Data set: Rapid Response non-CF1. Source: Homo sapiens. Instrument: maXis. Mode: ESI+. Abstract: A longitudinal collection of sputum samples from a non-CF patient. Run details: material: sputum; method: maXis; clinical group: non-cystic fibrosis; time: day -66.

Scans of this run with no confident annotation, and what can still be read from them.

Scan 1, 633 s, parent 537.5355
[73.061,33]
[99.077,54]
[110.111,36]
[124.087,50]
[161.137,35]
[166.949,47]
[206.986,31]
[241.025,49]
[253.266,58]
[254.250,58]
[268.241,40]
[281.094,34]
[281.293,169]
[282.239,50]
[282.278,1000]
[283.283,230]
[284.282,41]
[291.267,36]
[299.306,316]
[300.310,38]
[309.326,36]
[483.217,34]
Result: Tentatively N-[2-(hexadecanoylamino)ethyl]hexadecanamide, CCCCCCCCCCCCCCCC(=O)NCCNC(=O)CCCCCCCCCCCCCCC or a related isomer (C34H68N2O2, [M+H]+). Class: Fatty Acyls. Estimated probability 0.64.
Fragment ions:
  281.293 = C18H37N2+
  282.278 = C18H36NO+
  299.306 = C18H39N2O+
Possible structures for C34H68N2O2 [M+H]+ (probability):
  N-[2-(hexadecanoylamino)ethyl]hexadecanamide, CCCCCCCCCCCCCCCC(=O)NCCNC(=O)CCCCCCCCCCCCCCC 0.64
  other 0.36

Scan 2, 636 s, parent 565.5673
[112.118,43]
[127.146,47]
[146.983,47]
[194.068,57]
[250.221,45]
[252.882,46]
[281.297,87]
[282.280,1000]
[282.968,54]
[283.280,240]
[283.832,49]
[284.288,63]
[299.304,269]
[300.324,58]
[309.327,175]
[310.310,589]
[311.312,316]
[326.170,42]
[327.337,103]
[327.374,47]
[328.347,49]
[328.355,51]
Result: Likely N-[2-(hexadecanoylamino)ethyl]octadecanamide, CCCCCCCCCCCCCCCCCC(=O)NCCNC(=O)CCCCCCCCCCCCCCC or a close isomer (C36H72N2O2, [M+H]+). Class: Fatty Acyls. Estimated probability 0.74.
Fragment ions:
  282.280 = C18H36NO+
  299.304 = C18H39N2O+
  309.327 = C20H41N2+
  310.310 = C20H40NO+
  327.337 = C20H43N2O+
  327.374 = C21H47N2+
Possible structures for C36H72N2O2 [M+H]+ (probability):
  N-[2-(hexadecanoylamino)ethyl]octadecanamide, CCCCCCCCCCCCCCCCCC(=O)NCCNC(=O)CCCCCCCCCCCCCCC 0.74
  other 0.26

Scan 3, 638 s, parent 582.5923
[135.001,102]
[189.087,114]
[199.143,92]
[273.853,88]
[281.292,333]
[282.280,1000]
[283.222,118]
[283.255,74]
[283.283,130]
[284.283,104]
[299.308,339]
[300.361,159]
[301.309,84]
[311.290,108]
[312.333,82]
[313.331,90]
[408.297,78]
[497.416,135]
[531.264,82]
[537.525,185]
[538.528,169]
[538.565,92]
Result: Composition C36H76N3O2+; not identified further. This ion alone may not settle the call.

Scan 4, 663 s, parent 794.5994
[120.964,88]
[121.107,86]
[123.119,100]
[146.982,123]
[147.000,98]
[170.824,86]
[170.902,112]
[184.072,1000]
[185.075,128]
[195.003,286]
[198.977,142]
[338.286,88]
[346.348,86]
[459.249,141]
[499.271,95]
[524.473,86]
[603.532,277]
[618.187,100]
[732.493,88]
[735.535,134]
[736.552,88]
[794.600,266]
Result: Tentative composition C44H86NNaO7P+. This ion alone may not settle the call. Estimated probability 0.73.
Fragment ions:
  146.982 = C2H5NaO4P+
  195.003 = C3H9NaO6P+
  198.977 = C5H5NaO5P+
  346.348 = C24H44N+
  794.600 = precursor

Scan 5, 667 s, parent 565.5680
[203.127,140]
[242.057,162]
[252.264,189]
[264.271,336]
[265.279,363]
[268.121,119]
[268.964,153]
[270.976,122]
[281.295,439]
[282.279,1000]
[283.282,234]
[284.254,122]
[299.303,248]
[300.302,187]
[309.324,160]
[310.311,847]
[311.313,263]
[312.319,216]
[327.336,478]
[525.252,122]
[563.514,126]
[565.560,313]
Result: Tentative composition C36H73N2O2+.

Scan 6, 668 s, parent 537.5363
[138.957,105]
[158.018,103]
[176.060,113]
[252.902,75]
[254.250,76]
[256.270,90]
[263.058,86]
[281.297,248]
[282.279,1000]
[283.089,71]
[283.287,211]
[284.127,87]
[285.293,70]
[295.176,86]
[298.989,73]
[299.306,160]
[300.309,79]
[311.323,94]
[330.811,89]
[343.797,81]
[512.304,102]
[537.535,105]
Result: Tentative composition C34H69N2O2+. Estimated probability 0.59.
Fragment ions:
  282.279 = C18H36NO+
  299.306 = C18H39N2O+
  537.535 = precursor
Possible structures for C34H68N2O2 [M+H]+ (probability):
  N-[2-(hexadecanoylamino)ethyl]hexadecanamide, CCCCCCCCCCCCCCCC(=O)NCCNC(=O)CCCCCCCCCCCCCCC 0.20
  2-hexyl-N-[2-(2-hexyldecanoylamino)ethyl]decanamide, CCCCCCCCC(CCCCCC)C(=O)NCCNC(=O)C(CCCCCC)CCCCCCCC 0.03
  other 0.77

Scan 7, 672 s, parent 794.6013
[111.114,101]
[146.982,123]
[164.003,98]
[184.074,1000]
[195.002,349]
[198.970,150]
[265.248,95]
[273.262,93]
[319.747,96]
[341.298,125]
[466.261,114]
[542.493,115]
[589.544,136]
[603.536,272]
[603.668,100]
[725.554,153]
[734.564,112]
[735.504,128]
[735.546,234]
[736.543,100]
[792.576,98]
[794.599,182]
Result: Tentatively the lipid PC O-38:5 (C46H84NO7P, [M+H]+). Estimated probability 0.58.
Fragment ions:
  542.493 = C36H64NO2+
  603.536 = C39H71O4+ loss of C7H14NO3P
  734.564 = C44H79O6P+•
  794.599 = precursor

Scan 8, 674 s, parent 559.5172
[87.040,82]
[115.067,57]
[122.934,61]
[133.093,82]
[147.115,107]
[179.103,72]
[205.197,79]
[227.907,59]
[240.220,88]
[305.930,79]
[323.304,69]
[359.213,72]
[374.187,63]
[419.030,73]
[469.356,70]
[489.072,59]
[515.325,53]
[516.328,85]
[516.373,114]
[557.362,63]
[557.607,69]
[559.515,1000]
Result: Tentative composition C34H68N2NaO2+. This ion alone may not settle the call.

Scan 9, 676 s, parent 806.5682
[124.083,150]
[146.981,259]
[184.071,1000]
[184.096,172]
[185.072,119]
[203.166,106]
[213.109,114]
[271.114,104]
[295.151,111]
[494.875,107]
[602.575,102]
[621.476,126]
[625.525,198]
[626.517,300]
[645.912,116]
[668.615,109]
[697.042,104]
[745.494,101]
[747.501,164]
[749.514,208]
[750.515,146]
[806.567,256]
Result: Tentative composition C46H81NO8P+.

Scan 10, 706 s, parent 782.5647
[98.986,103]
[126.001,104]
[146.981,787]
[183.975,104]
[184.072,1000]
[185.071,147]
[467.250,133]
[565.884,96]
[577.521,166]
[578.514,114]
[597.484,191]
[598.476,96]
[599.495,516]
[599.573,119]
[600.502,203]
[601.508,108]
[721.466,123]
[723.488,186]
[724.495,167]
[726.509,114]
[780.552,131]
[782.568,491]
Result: Tentative composition C42H82NNaO8P+. Class: Glycerophospholipids. Estimated probability 0.70.
Fragment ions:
  146.981 = C2H5NaO4P+
  467.250 = C23H41NaO6P+
  782.568 = precursor

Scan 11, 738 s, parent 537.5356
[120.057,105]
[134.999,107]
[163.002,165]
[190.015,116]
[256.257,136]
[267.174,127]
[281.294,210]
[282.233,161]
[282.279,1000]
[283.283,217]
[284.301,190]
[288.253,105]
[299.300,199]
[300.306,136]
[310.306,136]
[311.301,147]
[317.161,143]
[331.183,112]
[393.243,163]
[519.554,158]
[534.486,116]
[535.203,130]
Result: Tentative composition C34H69N2O2+. Some main peaks are unassigned, so the spectrum may be mixed.

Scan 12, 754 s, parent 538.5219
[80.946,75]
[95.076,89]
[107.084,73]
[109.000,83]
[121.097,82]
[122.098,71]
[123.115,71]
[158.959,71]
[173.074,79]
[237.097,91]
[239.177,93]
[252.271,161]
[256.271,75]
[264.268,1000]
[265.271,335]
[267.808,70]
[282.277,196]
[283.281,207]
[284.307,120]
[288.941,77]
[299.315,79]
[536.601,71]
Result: Tentatively the lipid Cer 34:1;O2 (C34H67NO3, [M+H]+). Estimated probability 0.57.
Fragment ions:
  107.084 = C8H11+
  264.268 = C18H34N+
  282.277 = C18H36NO+

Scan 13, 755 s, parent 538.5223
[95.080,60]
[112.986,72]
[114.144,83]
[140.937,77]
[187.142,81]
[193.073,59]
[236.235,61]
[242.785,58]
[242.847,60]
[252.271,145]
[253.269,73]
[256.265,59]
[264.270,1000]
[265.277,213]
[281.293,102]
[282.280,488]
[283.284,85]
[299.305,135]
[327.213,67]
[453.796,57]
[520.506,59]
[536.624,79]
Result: Composition C34H68NO3+; not identified further.

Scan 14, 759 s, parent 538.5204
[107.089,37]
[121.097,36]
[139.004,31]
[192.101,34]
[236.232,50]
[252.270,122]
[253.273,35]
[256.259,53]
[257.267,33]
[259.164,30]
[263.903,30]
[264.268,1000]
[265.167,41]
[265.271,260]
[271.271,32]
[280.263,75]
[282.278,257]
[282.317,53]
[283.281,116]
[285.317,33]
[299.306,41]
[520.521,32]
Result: Probably Cer 34:1;O2, C34H67NO3, as [M+H]+. Estimated probability 0.73.
Fragment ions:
  264.268 = C18H34N+
  280.263 = C18H34NO+
  282.278 = C18H36NO+
  282.317 = C19H40N+

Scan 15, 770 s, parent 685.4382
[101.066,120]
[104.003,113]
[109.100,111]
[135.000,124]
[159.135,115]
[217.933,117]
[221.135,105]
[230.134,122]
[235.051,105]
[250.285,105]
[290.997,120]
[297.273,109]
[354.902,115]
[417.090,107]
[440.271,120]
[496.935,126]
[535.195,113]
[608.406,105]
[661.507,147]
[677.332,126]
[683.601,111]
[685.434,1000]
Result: Tentative composition C42H63NaO4P+. This ion alone may not settle the call.

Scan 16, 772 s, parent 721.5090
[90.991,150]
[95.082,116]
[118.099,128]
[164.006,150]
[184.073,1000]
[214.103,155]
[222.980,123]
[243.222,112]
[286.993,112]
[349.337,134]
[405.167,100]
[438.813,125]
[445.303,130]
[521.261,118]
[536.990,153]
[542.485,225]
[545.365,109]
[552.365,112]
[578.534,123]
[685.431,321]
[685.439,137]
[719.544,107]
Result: Tentative composition C44H70N2O4P+. This ion alone may not settle the call.
